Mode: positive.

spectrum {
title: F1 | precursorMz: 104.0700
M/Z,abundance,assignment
58.066,9,C3H8N+ (loss of CH2O2)
60.081,100,C3H10N+ (loss of CO2)
68.983,21,
69.034,22,C4H5O+ (loss of H2O + NH3)
86.060,22,C4H8NO+ (loss of H2O)
86.993,26,
87.044,97,C4H7O2+ (loss of NH3)
104.071,6,C4H10NO2+ (precursor)
}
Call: Tentatively gamma-Aminobutyric acid, NCCCC(=O)O (C4H9NO2, [M+H]+). (p = 0.58). Observed at 79 s.
Candidates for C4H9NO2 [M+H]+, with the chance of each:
- gamma-Aminobutyric acid, NCCCC(=O)O: 0.58
- 3-Aminobutanoic acid, CC(N)CC(=O)O: 0.04
- something else: 0.38

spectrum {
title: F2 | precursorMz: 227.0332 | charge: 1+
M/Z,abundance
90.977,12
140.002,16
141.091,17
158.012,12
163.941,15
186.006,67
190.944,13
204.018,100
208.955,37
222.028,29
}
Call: No confident formula. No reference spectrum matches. Observed at 84 s.

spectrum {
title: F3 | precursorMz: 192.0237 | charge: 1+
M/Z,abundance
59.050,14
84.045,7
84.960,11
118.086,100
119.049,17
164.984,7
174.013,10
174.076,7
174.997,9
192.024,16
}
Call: No confident formula. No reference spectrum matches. Observed at 84 s.

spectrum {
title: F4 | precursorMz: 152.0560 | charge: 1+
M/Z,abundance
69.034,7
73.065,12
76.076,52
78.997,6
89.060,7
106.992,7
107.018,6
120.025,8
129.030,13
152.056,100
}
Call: Best ion formula, uncertain: C5H6N5O+. A better scan would help confirm this. Observed at 86 s.

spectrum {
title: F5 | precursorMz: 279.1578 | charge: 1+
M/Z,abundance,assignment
57.070,8,C4H9+
104.107,12,
149.023,100,C8H5O3+
150.026,5,
202.059,5,
221.018,25,
}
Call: C16H23O4+; most likely C16H22O4 as [M+H]+. No structure assigned. A better scan would help confirm this. (p = 0.84). Observed at 87 s.
Candidates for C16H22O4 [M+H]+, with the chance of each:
- Dibutyl phthalate, CCCCOC(=O)c1ccccc1C(=O)OCCCC: 0.35
- Diisobutyl phthalate, CC(C)COC(=O)c1ccccc1C(=O)OCC(C)C: 0.10
- MEHP, CCCCC(CC)COC(=O)c1ccccc1C(=O)O: 0.05
- Octyl hydrogen phthalate, CCCCCCCCOC(=O)c1ccccc1C(=O)O: 0.04
- something else: 0.46

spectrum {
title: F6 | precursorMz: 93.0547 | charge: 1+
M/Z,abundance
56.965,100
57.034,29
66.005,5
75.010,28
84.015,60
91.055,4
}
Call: Best ion formula, uncertain: C3H9O3+. This ion alone may not settle the call. Much of the strong signal is not assigned to this ion. Observed at 89 s.

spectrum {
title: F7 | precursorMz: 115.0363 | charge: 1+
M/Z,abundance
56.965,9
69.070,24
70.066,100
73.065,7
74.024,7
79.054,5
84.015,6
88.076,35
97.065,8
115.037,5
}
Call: By mass alone: 74.024 C2H4NO2+. No confident formula. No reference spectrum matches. Observed at 89 s.

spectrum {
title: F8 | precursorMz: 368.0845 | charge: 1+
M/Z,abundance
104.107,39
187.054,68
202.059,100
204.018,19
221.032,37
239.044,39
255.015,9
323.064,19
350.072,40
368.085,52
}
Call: Neutral losses: CH3NO to 323.064, C5H7NO3 to 239.044. Tentative formulas, best first: C11H19N3O9P+ (score 0.66, explains 92%); C16H15N3NaO6+ (score 0.34, explains 92%). The first would be C11H18N3O9P as [M+H]+. Under C11H19N3O9P+: assigned ions: 350.072 C11H17N3O8P+, 323.064 C10H16N2O8P+, 255.015 C9H8N2O5P+, 221.032 C6H10N2O5P+, 202.059 C3H13N3O5P+, 104.107 C5H14NO+. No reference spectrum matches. Observed at 92 s.

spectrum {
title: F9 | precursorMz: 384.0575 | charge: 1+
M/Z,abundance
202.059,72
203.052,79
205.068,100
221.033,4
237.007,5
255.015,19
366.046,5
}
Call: Neutral losses: C5H7NO3 to 255.015. Tentative formulas, best first: C15H15ClN3O7+ (score 0.51, explains 89%). The first would be C15H14ClN3O7 as [M+H]+. Under C15H15ClN3O7+: main product ions: 366.046 C15H13ClN3O6+, 255.015 C10H8ClN2O4+, 237.007 C10H6ClN2O3+. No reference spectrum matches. Observed at 96 s.

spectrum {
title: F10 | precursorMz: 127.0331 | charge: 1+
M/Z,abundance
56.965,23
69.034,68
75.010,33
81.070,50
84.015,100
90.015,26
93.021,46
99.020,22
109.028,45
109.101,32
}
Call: No confident formula. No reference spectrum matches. Observed at 101 s.

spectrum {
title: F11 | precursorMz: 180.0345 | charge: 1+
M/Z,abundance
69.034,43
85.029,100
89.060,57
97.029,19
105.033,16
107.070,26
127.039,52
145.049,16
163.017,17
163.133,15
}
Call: By mass alone: 89.060 C4H9O2+, 85.029 C4H5O2+, 69.034 C4H5O+. Commonly read as 89.060 (polyethylene glycol unit), though other structures fit. No confident formula. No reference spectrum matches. Observed at 104 s.

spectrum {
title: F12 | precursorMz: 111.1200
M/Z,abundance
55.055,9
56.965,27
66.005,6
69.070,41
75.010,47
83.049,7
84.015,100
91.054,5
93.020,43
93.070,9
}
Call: No confident formula. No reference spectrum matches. Observed at 117 s.

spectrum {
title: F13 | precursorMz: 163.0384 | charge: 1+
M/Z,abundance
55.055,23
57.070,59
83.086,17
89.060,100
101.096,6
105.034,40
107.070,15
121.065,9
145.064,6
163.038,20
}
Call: The ion is C9H7O3+. This ion alone may not settle the call. Much of the strong signal is not assigned to this ion. Observed at 160 s.

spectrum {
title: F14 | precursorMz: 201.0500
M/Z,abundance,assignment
69.070,8,C5H9+
98.984,100,H4O4P+
127.015,42,C2H8O4P+ (loss of C3H6O2)
137.964,7,
155.975,5,
}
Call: Best ion formula, uncertain: C5H14O6P+. A better scan would help confirm this. (p = 0.71). Observed at 163 s.
Candidates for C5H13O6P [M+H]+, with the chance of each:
- 1,3-dihydroxypropan-2-yl ethyl hydrogen phosphate, CCOP(=O)(O)OC(CO)CO: 0.08
- 2,3-dihydroxypropyl ethyl hydrogen phosphate, CCOP(=O)(O)OCC(O)CO: 0.07
- something else: 0.85

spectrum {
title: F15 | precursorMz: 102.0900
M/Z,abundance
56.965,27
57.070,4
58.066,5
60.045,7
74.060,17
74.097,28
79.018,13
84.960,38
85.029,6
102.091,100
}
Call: The ion is C5H12NO+. Observed at 164 s.

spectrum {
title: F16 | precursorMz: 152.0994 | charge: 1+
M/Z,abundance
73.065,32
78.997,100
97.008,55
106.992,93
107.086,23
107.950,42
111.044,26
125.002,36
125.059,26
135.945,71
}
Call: No confident formula. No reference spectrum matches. Observed at 186 s.

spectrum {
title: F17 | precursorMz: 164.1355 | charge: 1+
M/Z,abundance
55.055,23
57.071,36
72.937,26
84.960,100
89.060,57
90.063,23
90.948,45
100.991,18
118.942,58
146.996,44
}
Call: No confident formula. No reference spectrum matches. Observed at 225 s.

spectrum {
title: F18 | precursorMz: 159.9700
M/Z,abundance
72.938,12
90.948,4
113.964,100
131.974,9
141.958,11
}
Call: Reads as inorganic or metal-containing ion. (p = 0.80). Observed at 271 s.

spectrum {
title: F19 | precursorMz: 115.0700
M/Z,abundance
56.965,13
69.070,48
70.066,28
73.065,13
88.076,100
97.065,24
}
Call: No confident formula. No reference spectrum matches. Observed at 337 s.

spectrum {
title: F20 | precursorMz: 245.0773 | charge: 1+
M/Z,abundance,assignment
89.060,10,C4H9O2+
95.086,10,C7H11+
141.091,32,C8H13O2+
149.023,100,C8H5O3+ (loss of C4H9NaO)
157.050,12,C7H9O4+ (loss of C5H5Na)
164.985,13,
177.055,28,C10H9O3+ (loss of C2H5NaO)
199.169,10,
205.086,43,C12H13O3+ (loss of HNaO)
245.077,11,C12H14NaO4+ (precursor)
}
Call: C12H14NaO4+; most likely C12H14O4 as [M+Na]+. No structure assigned. (p = 0.76). Observed at 351 s.
Candidates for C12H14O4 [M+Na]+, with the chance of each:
- Diethyl phthalate, CCOC(=O)c1ccccc1C(=O)OCC: 0.39
- something else: 0.61

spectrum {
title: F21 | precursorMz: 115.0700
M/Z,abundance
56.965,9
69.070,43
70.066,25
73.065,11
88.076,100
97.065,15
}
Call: No confident formula. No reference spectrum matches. Observed at 392 s.

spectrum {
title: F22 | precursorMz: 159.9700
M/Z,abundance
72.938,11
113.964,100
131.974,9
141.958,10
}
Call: Reads as inorganic or metal-containing ion. (p = 0.80). Observed at 417 s.

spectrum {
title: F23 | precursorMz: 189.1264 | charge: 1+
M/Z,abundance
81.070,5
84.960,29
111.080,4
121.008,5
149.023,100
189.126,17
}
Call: Best ion formula, uncertain: C13H17O+. This ion alone may not settle the call. Much of the strong signal is not assigned to this ion. Observed at 423 s.

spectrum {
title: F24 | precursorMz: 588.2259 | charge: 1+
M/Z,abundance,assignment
155.070,5,C8H11O3+
167.070,12,C9H11O3+
181.049,100,C9H9O4+
181.085,7,C10H13O3+
182.053,4,
193.086,6,C11H13O3+
199.060,5,C9H11O5+
211.096,13,C11H15O4+
325.091,6,C15H17O8+
}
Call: C26H38NO14+; most likely C26H34O14 as [M+NH4]+. No structure assigned. (p = 0.72). Observed at 444 s.

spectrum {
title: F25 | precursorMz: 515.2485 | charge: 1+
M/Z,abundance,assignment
85.029,21,C4H5O2+
107.086,20,C8H11+
121.102,8,C9H13+
127.039,20,C6H7O3+
133.101,100,C10H13+
137.059,19,C8H9O2+
137.096,51,C9H13O+
181.049,40,C9H9O4+
191.142,94,C13H19O+
192.146,10,
}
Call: C25H39O11+; most likely C25H38O11 as [M+H]+. No structure assigned. (p = 0.83). Observed at 470 s.
Candidates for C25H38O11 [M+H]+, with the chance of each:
- CC1=CC(=O)CC(C)(C)C1C=CC(C)OC1OC(COC(=O)CC(C)(O)CC(=O)O)C(O)C(O)C1O (in silico): 0.09
- CC1=CC(=O)CC(C)(C)C1C=CC(C)OC1OC(CO)C(O)C(OC(=O)CC(C)(O)CC(=O)O)C1O (in silico): 0.07
- something else: 0.84

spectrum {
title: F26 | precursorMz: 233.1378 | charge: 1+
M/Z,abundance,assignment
97.101,13,C7H13+
111.044,6,C6H7O2+
125.095,12,C8H13O+
155.070,10,C8H11O3+ (loss of C3H10O2)
171.101,5,C9H15O3+ (loss of C2H6O2)
173.080,18,C8H13O4+ (loss of C3H8O)
215.127,100,C11H19O4+ (loss of H2O)
216.132,8,
217.107,26,C10H17O5+ (loss of CH4)
}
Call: C11H21O5+; most likely C11H20O5 as [M+H]+. No structure assigned. (p = 0.83). Observed at 479 s.

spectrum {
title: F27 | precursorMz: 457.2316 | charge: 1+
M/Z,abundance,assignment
67.055,11,C5H7+
81.070,30,C6H9+
93.070,12,C7H9+
95.086,32,C7H11+
107.086,12,C8H11+
109.101,13,C8H13+
120.966,46,
125.096,15,C8H13O+
337.273,100,C19H38NaO3+
338.274,12,
}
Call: Tentatively the lipid LPA 18:2 (C21H39O7P, [M+Na]+). This ion alone may not settle the call. (p = 0.69). Observed at 492 s.

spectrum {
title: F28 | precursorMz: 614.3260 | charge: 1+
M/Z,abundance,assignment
67.055,10,C5H7+
69.070,8,C5H9+
81.070,15,C6H9+
83.086,8,C6H11+
95.086,13,C7H11+
109.101,10,C8H13+
263.236,6,C18H31O+
337.271,100,C21H37O3+
338.275,15,
}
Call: Probably LPI 18:2, C27H49O12P, as [M+NH4]+. (p = 0.85). Observed at 496 s.

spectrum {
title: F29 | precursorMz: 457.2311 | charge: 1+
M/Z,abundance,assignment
67.055,15,C5H7+
81.070,26,C6H9+
95.086,28,C7H11+
107.086,8,C8H11+
109.101,7,C8H13+
120.966,35,
121.101,9,C9H13+
195.002,7,C3H9NaO6P+
337.272,100,C19H38NaO3+
338.276,15,
}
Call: C21H39NaO7P+; most likely C21H39O7P as [M+Na]+. No structure assigned. Likely class: Glycerophospholipids. (p = 0.94). Observed at 514 s.

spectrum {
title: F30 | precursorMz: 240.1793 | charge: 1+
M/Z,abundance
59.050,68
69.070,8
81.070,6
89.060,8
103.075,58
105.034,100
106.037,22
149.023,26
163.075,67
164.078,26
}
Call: The ion is C10H26NO5+. Observed at 514 s.

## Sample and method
Listed for the study as a whole: Bacteria, Fungi
MS platform: Q Exactive Plus
Preparation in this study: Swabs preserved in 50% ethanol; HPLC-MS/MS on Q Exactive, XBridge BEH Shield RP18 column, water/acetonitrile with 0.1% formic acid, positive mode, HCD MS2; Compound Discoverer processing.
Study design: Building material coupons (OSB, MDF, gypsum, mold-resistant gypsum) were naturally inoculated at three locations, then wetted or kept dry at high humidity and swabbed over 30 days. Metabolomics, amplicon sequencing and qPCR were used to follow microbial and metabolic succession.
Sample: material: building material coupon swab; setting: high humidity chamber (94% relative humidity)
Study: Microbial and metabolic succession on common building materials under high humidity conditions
